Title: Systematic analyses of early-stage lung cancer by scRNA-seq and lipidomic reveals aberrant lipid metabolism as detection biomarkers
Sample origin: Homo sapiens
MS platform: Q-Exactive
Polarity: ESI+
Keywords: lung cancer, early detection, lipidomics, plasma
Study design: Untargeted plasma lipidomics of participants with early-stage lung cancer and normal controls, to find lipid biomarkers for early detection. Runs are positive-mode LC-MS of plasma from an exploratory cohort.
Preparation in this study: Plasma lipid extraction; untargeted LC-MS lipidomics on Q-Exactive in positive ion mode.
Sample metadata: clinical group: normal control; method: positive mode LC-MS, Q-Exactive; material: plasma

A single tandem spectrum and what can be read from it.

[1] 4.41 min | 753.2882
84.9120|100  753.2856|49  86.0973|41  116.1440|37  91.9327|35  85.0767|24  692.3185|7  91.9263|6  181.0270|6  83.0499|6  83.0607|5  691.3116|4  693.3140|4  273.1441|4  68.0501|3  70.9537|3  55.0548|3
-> By mass alone: 116.1440 C7H18N+, 86.0973 C5H12N+, 85.0767 C4H9N2+. No confident formula. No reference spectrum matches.
